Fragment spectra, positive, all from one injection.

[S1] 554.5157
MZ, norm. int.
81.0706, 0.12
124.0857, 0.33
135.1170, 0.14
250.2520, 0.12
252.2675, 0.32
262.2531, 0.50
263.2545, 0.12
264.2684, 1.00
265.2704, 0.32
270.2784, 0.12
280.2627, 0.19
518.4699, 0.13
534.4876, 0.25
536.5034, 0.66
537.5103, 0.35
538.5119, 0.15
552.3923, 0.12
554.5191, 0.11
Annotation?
Likely formula C34H67NO4 ([M+H]+, ion C34H68NO4+). This scan alone may not settle the call. It comes off at 554 s.
Assigned peaks: m/z 554.5191 C34H68NO4+ (precursor); m/z 536.5034 C34H66NO3+ (H2O lost); m/z 518.4699 C34H62O3+•; m/z 280.2627 C18H34NO+; m/z 270.2784 C17H36NO+; m/z 264.2684 C18H34N+; m/z 262.2531 C18H32N+; m/z 252.2675 C17H34N+; m/z 250.2520 C17H32N+; m/z 135.1170 C10H15+; m/z 81.0706 C6H9+

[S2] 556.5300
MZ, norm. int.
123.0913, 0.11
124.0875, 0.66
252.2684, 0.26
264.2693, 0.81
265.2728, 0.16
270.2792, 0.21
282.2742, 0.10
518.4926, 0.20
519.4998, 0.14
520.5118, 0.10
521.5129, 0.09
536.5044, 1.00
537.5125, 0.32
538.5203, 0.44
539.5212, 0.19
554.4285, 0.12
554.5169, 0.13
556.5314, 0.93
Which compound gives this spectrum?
Ion formula C34H70NO4+; adduct and structure open. This scan alone may not settle the call. It comes off at 554 s.

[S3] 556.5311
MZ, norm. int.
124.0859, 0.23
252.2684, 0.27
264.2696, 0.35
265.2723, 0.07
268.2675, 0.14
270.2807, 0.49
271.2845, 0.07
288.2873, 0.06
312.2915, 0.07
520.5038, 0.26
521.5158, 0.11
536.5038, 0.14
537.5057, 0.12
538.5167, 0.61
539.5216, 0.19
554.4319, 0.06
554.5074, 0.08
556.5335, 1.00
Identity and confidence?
No annotation. It comes off at 555 s.

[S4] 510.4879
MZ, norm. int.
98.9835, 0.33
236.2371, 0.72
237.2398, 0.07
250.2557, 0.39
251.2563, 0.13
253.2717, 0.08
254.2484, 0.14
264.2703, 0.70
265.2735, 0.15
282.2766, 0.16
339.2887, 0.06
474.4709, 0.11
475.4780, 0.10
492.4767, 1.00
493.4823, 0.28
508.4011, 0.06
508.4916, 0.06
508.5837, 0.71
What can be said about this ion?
Likely formula C32H63NO3 ([M+H]+, ion C32H64NO3+). It comes off at 555 s.

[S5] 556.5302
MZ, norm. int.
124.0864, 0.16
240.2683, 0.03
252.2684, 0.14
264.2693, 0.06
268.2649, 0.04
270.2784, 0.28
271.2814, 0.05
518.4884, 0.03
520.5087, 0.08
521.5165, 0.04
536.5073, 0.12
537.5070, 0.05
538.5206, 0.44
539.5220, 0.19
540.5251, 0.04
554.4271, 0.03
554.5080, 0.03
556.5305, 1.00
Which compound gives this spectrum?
Ion formula C34H70NO4+; adduct and structure open. It comes off at 556 s.

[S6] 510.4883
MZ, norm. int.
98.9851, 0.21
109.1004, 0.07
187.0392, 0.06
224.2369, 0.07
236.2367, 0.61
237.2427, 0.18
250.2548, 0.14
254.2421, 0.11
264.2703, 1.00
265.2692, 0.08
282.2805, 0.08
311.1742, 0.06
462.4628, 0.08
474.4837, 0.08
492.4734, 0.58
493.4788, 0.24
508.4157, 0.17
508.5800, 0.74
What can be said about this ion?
Ion formula C32H64NO3+; adduct and structure open. It comes off at 557 s.

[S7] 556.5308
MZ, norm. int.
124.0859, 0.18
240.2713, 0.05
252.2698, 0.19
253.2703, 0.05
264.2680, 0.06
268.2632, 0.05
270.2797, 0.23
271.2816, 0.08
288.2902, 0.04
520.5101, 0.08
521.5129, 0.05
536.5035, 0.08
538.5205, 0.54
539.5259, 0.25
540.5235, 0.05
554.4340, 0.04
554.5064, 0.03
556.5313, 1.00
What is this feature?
Ion formula C34H70NO4+; adduct and structure open. It comes off at 557 s.

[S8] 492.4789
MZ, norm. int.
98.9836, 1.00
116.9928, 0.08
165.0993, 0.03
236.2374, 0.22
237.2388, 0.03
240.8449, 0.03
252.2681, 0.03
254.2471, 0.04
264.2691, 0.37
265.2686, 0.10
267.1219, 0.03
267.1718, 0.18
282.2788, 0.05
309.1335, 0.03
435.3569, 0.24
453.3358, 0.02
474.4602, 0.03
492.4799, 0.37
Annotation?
Ion formula C32H62NO2+; adduct and structure open. Some main peaks are unassigned, so the spectrum may be mixed. It comes off at 559 s.

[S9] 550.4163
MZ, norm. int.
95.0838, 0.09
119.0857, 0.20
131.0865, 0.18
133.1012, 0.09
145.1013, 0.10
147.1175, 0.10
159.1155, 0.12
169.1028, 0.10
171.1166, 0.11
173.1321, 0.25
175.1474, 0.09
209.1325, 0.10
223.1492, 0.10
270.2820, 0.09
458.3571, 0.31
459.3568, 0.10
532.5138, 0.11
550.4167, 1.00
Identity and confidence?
Low-mass fragments fit 173.1321 C13H17+, 171.1166 C13H15+, 145.1013 C11H13+, 133.1012 C10H13+, 119.0857 C9H11+. It comes off at 560 s.

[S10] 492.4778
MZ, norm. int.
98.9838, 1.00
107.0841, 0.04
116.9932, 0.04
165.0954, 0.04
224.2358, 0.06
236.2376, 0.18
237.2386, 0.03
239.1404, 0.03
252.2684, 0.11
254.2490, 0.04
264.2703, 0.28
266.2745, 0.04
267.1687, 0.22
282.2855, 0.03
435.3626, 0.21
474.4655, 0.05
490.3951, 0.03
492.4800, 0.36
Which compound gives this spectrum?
Ion formula C32H62NO2+; adduct and structure open. Some main peaks are unassigned, so the spectrum may be mixed. It comes off at 560 s.

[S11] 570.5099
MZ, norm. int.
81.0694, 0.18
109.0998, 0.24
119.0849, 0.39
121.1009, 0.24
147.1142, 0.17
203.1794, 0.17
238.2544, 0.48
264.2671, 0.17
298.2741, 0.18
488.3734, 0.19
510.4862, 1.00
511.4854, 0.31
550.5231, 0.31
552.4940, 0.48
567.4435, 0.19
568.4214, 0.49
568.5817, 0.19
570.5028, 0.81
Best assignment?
Low-mass fragments fit 121.1009 C9H13+, 119.0849 C9H11+, 81.0694 C6H9+. It comes off at 562 s.

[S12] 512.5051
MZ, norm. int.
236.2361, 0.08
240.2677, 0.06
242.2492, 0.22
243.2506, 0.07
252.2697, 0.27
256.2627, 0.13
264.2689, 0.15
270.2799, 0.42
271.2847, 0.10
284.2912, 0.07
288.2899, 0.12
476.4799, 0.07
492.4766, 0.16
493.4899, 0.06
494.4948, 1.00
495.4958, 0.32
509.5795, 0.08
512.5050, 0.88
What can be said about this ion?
Ion formula C32H66NO3+; adduct and structure open. It comes off at 563 s.

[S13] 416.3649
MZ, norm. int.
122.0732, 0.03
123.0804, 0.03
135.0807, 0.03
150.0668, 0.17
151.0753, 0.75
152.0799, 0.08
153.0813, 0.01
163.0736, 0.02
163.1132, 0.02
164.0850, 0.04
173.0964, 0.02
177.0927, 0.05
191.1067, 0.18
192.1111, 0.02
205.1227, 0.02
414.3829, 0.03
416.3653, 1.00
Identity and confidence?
Low-mass fragments fit 151.0753 C9H11O2+. Candidate ion formulas, none certain: C24H51NO2P+ (65% of fragment height). It comes off at 564 s.

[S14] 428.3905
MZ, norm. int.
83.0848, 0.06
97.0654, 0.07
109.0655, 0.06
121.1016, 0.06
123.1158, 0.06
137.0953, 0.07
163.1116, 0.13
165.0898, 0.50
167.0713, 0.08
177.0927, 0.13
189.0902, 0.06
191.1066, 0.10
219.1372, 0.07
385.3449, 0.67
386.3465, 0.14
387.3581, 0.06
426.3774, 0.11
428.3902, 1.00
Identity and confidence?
Low-mass fragments fit 163.1116 C11H15O+. It comes off at 564 s.

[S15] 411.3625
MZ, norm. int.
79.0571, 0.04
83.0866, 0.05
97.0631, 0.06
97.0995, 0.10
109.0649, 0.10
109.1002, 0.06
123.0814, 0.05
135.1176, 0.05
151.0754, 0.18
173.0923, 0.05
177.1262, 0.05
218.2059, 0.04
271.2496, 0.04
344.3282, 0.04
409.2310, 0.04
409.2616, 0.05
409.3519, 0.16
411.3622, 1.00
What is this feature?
Ion formula probably C29H47O+. This scan alone may not settle the call. It comes off at 564 s.

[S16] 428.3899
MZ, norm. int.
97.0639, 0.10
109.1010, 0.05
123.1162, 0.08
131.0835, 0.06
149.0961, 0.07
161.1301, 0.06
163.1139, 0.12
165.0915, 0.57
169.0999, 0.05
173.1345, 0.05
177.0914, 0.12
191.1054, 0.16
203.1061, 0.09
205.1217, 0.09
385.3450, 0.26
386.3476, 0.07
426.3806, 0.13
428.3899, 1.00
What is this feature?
Ion formula probably C29H50NO+. This scan alone may not settle the call. It comes off at 565 s.

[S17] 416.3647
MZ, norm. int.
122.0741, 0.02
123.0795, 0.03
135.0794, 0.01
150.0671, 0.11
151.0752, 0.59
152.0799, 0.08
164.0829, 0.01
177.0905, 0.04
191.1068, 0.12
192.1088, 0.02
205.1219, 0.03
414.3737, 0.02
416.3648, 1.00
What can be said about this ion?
Low-mass fragments fit 151.0752 C9H11O2+. Candidate ion formulas, none certain: C24H51NO2P+ (60% of fragment height). It comes off at 566 s.

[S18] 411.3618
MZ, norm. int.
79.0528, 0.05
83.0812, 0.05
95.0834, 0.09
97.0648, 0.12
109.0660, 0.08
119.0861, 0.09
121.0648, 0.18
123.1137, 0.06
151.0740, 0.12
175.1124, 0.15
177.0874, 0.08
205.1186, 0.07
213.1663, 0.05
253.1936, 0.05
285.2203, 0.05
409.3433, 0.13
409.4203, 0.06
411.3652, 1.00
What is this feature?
Low-mass fragments fit 121.0648 C8H9O+, 97.0648 C6H9O+. It comes off at 566 s.

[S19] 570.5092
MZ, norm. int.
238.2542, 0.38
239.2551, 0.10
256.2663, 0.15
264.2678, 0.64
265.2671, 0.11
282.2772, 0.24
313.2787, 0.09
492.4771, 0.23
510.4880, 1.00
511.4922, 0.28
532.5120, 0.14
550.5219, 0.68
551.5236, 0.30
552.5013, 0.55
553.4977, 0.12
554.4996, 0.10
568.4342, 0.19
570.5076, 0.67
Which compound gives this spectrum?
Ion formula probably C34H68NO5+. This scan alone may not settle the call. It comes off at 566 s.

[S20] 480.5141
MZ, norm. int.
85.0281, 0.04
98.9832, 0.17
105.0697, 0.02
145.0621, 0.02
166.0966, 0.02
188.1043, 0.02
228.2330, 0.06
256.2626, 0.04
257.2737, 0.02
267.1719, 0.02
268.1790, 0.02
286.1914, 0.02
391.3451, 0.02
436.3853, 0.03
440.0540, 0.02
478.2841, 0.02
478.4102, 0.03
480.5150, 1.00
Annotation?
Ion formula probably C32H66NO+. This scan alone may not settle the call. It comes off at 567 s.

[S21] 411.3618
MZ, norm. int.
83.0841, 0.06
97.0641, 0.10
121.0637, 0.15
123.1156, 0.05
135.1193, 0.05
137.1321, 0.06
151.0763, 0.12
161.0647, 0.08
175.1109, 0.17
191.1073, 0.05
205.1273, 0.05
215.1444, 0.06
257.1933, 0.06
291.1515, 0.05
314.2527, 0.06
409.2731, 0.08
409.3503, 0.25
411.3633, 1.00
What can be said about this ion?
Ion formula probably C29H47O+. This scan alone may not settle the call. It comes off at 567 s.

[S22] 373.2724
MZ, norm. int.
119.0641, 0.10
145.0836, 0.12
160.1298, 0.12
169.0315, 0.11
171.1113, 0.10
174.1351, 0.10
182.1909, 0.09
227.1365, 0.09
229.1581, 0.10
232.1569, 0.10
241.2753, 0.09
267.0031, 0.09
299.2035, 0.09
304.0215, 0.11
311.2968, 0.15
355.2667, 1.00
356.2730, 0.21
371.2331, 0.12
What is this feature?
Ion formula C24H37O3+; adduct and structure open. This scan alone may not settle the call. It comes off at 568 s.

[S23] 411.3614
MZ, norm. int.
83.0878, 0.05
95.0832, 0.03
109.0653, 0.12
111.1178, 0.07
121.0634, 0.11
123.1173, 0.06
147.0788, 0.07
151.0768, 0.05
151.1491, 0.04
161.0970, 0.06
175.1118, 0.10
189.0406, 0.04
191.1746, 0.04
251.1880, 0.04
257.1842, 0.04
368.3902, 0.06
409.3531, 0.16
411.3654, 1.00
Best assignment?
Unknown. It comes off at 568 s.

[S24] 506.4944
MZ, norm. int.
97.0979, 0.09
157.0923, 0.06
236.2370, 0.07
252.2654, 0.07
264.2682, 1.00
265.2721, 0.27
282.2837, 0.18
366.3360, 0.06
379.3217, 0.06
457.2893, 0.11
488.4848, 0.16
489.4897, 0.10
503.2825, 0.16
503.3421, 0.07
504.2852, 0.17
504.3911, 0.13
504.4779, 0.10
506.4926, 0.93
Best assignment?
Ion formula C33H64NO2+; adduct and structure open. This scan alone may not settle the call. It comes off at 570 s.

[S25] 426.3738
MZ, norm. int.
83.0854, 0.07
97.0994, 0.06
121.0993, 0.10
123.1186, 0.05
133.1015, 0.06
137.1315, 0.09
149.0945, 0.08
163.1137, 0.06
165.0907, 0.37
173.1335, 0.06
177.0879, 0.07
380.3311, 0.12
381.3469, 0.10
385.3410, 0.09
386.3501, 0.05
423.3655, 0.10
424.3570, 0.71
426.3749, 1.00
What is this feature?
Precursor loses C2H6O to 380.3311. Low-mass fragments fit 133.1015 C10H13+, 83.0854 C6H11+. It comes off at 570 s.

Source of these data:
Source: Homo sapiens
MS platform: maXis
Study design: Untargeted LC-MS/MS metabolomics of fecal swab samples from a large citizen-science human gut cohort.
Material: feces
Extract: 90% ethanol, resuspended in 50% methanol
Title: AmericanGut3K dataset
